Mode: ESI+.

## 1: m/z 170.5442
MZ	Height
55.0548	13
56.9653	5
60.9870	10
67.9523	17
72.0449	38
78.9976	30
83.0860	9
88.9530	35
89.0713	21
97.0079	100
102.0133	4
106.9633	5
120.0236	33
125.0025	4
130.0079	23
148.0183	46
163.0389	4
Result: No formula scored well. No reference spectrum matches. It comes off at 628 s.

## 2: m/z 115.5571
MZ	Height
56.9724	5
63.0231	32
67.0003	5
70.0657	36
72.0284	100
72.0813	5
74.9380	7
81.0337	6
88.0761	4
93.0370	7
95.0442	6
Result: No formula scored well. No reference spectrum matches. It comes off at 639 s.

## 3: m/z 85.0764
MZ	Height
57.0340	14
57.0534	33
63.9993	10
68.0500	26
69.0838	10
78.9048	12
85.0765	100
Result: Ion formula probably C4H9N2+. It comes off at 661 s.

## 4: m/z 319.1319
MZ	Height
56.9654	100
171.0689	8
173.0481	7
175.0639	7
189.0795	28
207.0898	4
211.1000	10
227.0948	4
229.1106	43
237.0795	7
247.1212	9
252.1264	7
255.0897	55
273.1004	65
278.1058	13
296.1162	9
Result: Probably not a sample metabolite as such: calcium adduct ion, CaC15H23N2O3+. It comes off at 678 s.

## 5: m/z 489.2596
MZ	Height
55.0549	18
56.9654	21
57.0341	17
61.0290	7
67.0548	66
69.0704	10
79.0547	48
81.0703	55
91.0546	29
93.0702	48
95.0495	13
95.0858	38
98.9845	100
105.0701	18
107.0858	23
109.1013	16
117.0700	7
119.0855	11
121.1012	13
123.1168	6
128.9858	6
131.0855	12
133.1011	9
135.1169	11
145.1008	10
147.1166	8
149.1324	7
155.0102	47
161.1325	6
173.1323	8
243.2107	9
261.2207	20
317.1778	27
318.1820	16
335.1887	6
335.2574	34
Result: Ion formula probably C24H42O8P+. It comes off at 701 s.
Annotated peaks: 55.0549 C4H7+; 57.0341 C3H5O+; 61.0290 C2H5O2+; 67.0548 C5H7+; 69.0704 C5H9+; 79.0547 C6H7+; 81.0703 C6H9+; 91.0546 C7H7+; 93.0702 C7H9+; 95.0495 C6H7O+; 95.0858 C7H11+; 98.9845 H4O4P+; 105.0701 C8H9+; 107.0858 C8H11+; 109.1013 C8H13+; 117.0700 C9H9+; 119.0855 C9H11+; 121.1012 C9H13+; 123.1168 C9H15+; 131.0855 C10H11+; 133.1011 C10H13+; 135.1169 C10H15+; 145.1008 C11H13+; 147.1166 C11H15+; 149.1324 C11H17+; 155.0102 C3H8O5P+; 161.1325 C12H17+; 173.1323 C13H17+; 243.2107 C18H27+; 261.2207 C18H29O+; 318.1820 C19H26O4+•; 335.2574 C21H35O3+ loss of C3H7O5P

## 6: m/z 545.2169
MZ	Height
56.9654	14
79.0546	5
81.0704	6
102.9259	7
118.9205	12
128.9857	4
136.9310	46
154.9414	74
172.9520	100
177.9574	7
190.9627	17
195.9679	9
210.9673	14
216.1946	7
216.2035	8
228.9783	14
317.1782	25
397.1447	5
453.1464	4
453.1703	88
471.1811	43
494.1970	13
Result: By mass alone: 81.0704 C6H9+, 79.0546 C6H7+. No formula scored well. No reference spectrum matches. It comes off at 703 s.

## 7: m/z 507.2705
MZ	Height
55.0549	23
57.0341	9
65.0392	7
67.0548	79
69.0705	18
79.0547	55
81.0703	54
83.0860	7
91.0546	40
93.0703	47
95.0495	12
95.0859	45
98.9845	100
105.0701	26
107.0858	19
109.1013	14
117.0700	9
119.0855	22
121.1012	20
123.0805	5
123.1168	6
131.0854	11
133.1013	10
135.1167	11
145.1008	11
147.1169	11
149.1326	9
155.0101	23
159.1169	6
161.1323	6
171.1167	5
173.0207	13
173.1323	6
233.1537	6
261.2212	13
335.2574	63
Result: Likely the lipid LPG 18:3 (C24H43O9P, [M+H]+). It comes off at 709 s.
Annotated peaks: 55.0549 C4H7+; 57.0341 C3H5O+; 65.0392 C5H5+; 67.0548 C5H7+; 69.0705 C5H9+; 79.0547 C6H7+; 81.0703 C6H9+; 83.0860 C6H11+; 91.0546 C7H7+; 93.0703 C7H9+; 95.0495 C6H7O+; 95.0859 C7H11+; 98.9845 H4O4P+; 105.0701 C8H9+; 107.0858 C8H11+; 109.1013 C8H13+; 117.0700 C9H9+; 119.0855 C9H11+; 121.1012 C9H13+; 123.0805 C8H11O+; 123.1168 C9H15+; 131.0854 C10H11+; 133.1013 C10H13+; 135.1167 C10H15+; 145.1008 C11H13+; 147.1169 C11H15+; 149.1326 C11H17+; 155.0101 C3H8O5P+; 159.1169 C12H15+; 161.1323 C12H17+; 171.1167 C13H15+; 173.0207 C3H10O6P+; 173.1323 C13H17+; 233.1537 C15H21O2+; 261.2212 C18H29O+; 335.2574 C21H35O3+ loss of C3H9O6P

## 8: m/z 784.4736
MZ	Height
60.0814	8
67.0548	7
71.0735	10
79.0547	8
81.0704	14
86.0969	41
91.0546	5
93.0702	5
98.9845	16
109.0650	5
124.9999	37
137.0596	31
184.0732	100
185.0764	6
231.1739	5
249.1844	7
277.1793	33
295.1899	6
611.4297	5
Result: By mass alone: 91.0546 C7H7+, 86.0969 C5H12N+, 81.0704 C6H9+, 79.0547 C6H7+, 67.0548 C5H7+, 60.0814 C3H10N+. No formula scored well. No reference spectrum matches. It comes off at 742 s.

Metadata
Source: Arabidopsis thaliana
Mass spectrometer: Q Exactive
Preparation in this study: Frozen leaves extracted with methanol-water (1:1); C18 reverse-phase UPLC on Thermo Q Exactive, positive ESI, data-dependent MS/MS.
Extract: methanol-water (1:1)
Method: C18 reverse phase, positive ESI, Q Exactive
Genotype: wild type (Col)
Setting: far-red enriched light
Treatment: wounding
Time: 1 h after wounding
Material: leaves
Dataset: Athaliana WT mutant 0-6h positive mode
